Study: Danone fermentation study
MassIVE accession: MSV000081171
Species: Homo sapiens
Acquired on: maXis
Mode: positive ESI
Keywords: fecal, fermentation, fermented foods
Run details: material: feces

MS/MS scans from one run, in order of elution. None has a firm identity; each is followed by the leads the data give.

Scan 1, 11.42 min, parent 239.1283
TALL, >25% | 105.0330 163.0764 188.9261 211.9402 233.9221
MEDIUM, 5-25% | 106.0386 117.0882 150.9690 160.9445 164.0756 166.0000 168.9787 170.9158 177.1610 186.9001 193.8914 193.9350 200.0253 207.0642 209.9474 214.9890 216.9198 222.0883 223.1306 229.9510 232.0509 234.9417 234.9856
Composition C13H19O4+; not identified further. A better scan would help confirm this. Some main peaks are unassigned, so the spectrum may be mixed.

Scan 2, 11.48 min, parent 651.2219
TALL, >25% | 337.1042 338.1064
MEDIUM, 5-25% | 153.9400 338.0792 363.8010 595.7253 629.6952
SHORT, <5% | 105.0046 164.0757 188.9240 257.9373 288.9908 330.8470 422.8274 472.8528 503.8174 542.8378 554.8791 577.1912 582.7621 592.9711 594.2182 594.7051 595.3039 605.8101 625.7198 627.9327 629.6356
Composition C36H36NaO10+; not identified further. A better scan would help confirm this.
Peaks: m/z 337.1042 C18H18NaO5+; m/z 338.0792 C19H14O6+•

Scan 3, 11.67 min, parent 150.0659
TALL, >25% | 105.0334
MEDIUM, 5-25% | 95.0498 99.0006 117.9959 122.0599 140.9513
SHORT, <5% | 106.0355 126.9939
Composition C7H8N3O+; not identified further. A better scan would help confirm this.

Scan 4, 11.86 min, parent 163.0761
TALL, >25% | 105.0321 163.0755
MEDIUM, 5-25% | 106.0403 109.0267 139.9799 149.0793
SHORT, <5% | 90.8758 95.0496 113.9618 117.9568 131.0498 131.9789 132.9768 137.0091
Ion formula probably C10H11O2+. A better scan would help confirm this.

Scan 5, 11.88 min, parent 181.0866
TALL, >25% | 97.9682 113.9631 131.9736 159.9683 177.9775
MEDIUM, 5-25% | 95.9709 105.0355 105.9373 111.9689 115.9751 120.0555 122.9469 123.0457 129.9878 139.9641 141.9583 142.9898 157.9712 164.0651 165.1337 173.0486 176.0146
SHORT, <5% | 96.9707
Ion formula probably C10H13O3+. This ion alone may not settle the call. Some main peaks are unassigned, so the spectrum may be mixed.

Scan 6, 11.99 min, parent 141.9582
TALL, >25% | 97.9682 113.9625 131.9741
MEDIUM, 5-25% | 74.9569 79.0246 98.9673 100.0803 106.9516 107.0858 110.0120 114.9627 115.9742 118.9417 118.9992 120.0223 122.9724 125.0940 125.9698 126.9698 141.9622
Likely inorganic or metal-containing ion.

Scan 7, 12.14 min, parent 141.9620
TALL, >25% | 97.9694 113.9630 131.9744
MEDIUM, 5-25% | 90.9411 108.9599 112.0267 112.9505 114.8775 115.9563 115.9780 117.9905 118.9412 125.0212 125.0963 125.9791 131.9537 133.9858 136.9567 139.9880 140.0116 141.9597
Likely inorganic or metal-containing ion.

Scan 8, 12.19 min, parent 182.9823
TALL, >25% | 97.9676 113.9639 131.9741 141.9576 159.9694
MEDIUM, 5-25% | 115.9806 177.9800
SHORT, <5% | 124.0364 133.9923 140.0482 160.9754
Likely inorganic or metal-containing ion.

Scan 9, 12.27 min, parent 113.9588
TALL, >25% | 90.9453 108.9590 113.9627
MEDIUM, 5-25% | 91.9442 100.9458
Likely inorganic or metal-containing ion. A better scan would help confirm this.

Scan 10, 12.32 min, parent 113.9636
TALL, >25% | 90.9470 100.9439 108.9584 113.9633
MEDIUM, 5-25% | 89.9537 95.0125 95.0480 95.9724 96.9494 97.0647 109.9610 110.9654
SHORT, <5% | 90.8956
Reads as iron adduct ion (FeC2H4NO+).

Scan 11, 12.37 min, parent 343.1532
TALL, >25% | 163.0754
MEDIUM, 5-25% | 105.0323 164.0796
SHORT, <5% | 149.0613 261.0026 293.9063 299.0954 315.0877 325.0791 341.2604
[M+H]+ of C20H22O5; probably Di(propylene glycol) dibenzoate, CC(COCC(C)OC(=O)c1ccccc1)OC(=O)c1ccccc1 or a near isomer. Likely class: Benzene and substituted derivatives. A better scan would help confirm this.
Chance of each structure for C20H22O5 [M+H]+: Di(propylene glycol) dibenzoate, CC(COCC(C)OC(=O)c1ccccc1)OC(=O)c1ccccc1, p=0.35; 2-(2-benzoyloxypropoxy)propyl benzoate, CC(COC(=O)c1ccccc1)OCC(C)OC(=O)c1ccccc1, p=0.08; 3-(3-benzoyloxypropoxy)propyl benzoate, O=C(OCCCOCCCOC(=O)c1ccccc1)c1ccccc1, p=0.07; 2-(1-benzoyloxypropan-2-yloxy)propyl benzoate, CC(COC(=O)c1ccccc1)OC(C)COC(=O)c1ccccc1, p=0.06; none of these, p=0.44
Peaks: m/z 163.0754 C10H11O2+ (C10H12O3 lost)

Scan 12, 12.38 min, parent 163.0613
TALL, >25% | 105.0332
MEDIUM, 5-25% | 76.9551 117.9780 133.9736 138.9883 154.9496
Ion formula probably C7H7N4O+.

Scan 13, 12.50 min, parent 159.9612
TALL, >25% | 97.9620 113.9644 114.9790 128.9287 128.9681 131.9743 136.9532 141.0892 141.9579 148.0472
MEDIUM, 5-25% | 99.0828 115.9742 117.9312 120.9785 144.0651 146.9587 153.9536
Likely inorganic or metal-containing ion.

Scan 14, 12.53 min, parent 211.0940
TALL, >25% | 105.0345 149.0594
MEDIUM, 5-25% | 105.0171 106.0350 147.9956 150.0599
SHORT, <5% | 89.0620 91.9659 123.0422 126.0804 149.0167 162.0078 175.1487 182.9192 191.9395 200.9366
Ion formula probably C9H16NaO4+. A better scan would help confirm this.

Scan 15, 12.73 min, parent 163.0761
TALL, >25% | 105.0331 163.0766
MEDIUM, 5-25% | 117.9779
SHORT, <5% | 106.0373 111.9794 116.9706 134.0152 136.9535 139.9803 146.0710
Ion formula probably C10H11O2+. A better scan would help confirm this.
Chance of each structure for C10H10O2 [M+H]+: Benzoylacetone, CC(=O)CC(=O)c1ccccc1, p=0.10; Allyl benzoate, C=CCOC(=O)c1ccccc1, p=0.08; 1-(7-methoxycyclohepta-1,3,4,6-tetraen-1-yl)ethanone, COC1=CC=C=CC=C1C(C)=O, p=0.04; [6-(2-methoxyethenyl)cyclohexa-2,4-dien-1-ylidene]methanone, COC=CC1C=CC=CC1=C=O, p=0.03; none of these, p=0.75
Peaks: m/z 105.0331 C7H5O+ (C3H6O lost); m/z 163.0766 precursor

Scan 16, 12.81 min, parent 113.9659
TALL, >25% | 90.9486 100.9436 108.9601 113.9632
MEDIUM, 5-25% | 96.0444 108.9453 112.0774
Reads as iron adduct ion (FeC2H4NO+).

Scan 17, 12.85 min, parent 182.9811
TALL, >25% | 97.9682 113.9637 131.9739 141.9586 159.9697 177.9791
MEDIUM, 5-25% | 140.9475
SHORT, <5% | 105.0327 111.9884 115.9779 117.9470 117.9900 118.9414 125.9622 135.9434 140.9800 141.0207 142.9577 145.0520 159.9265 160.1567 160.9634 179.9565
Likely inorganic or metal-containing ion.

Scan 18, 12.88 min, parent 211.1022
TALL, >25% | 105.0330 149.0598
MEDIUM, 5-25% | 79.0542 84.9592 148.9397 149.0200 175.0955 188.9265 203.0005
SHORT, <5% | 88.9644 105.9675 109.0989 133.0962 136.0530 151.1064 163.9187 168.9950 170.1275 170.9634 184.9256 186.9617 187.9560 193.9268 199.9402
Formula: undetermined. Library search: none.
